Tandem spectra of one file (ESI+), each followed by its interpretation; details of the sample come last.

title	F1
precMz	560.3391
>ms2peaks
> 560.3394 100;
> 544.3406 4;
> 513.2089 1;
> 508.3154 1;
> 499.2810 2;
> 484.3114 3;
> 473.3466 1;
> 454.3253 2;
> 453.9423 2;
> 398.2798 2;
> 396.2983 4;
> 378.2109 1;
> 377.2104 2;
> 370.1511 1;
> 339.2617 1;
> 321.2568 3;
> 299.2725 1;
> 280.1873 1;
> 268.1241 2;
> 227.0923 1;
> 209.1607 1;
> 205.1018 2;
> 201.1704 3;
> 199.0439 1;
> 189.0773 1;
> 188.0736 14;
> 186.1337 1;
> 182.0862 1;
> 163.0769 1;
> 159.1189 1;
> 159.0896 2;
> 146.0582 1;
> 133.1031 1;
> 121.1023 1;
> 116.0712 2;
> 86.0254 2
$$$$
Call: Fragments with one fitting formula: 121.1023 C9H13+, 116.0712 C5H10NO2+. Elutes at 384 s.

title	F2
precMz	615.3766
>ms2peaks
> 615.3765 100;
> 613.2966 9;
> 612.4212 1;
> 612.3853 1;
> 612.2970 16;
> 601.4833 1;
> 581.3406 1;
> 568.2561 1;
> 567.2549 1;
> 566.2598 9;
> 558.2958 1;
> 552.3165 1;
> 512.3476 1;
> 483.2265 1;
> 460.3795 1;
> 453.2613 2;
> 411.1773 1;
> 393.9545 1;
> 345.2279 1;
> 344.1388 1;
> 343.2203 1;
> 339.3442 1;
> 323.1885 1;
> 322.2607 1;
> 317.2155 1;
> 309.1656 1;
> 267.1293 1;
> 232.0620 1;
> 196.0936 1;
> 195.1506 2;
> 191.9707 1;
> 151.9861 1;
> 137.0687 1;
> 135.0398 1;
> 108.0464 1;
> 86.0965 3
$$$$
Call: The ion is C36H52N2NaO5+. This ion alone may not settle the call. Elutes at 390 s.

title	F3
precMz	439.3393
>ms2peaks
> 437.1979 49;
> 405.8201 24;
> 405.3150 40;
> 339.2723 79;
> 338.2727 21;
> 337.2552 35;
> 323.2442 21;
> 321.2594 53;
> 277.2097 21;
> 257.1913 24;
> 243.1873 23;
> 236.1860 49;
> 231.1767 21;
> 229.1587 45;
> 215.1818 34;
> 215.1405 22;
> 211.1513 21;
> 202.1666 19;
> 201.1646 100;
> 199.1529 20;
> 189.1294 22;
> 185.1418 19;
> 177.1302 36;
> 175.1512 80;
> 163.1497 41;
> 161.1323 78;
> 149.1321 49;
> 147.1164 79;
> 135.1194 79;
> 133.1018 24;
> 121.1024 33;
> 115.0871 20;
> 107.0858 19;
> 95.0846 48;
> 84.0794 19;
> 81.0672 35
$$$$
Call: Fragments with one fitting formula: 163.1497 C12H19+, 161.1323 C12H17+, 133.1018 C10H13+, 121.1024 C9H13+, 115.0871 C5H11N2O+, 107.0858 C8H11+. Elutes at 403 s.

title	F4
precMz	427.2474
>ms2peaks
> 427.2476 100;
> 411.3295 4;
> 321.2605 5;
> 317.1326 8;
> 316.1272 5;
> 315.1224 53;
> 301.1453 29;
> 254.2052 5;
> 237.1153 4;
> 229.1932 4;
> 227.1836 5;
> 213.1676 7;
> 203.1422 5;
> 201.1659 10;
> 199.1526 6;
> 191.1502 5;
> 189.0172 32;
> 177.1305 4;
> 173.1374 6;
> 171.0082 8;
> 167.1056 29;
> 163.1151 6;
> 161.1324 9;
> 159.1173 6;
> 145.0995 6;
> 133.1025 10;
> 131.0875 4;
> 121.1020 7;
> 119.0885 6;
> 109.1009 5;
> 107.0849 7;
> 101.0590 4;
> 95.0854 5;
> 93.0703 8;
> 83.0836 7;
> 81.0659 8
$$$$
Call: Ion formula probably C24H36NaO5+. This scan alone may not settle the call. (p = 0.86). Elutes at 414 s.
Peak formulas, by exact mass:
427.2476 = C24H36NaO5+ (precursor)
315.1224 = C16H20NaO5+
301.1453 = C18H21O4+
254.2052 = C19H26+•
203.1422 = C12H20NaO+
189.0172 = C8H6NaO4+
167.1056 = C8H16NaO2+
161.1324 = C12H17+
159.1173 = C12H15+
133.1025 = C10H13+
121.1020 = C9H13+
109.1009 = C8H13+
107.0849 = C8H11+
101.0590 = C5H9O2+
95.0854 = C7H11+
93.0703 = C7H9+
Candidates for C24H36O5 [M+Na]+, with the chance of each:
2-O-octanoyl 1-O-octyl benzene-1,2-dicarboxylate, CCCCCCCCOC(=O)c1ccccc1C(=O)OC(=O)CCCCCCC, p=0.16
none of these, p=0.84

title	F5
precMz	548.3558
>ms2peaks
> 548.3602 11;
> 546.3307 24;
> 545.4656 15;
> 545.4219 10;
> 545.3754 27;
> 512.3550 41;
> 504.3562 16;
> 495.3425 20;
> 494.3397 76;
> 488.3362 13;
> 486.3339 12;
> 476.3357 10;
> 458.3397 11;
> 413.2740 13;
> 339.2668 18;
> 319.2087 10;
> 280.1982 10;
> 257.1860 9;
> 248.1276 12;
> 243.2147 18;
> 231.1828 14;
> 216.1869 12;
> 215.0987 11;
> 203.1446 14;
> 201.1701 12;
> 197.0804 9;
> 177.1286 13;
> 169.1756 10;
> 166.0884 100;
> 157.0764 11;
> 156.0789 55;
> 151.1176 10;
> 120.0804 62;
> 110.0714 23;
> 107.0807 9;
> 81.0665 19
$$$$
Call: Neutral losses: C2H4O2 to 488.3362. Fragments with one fitting formula: 157.0764 C10H9N2+. Elutes at 415 s.

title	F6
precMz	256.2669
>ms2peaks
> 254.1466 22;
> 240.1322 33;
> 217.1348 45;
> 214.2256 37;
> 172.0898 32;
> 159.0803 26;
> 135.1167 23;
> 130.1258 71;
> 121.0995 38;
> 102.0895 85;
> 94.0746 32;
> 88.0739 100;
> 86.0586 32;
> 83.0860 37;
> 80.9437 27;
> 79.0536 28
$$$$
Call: Unknown. Elutes at 417 s.

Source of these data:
Acquired on: maXis
Method: maXis Q-ToF LC-MS/MS
Material: synthetic conjugated bile acid mixture (bile acids CA, CDCA, DCA, HDCA, UDCA, muricholic acids with amino acids)
Run type: standard
Dataset: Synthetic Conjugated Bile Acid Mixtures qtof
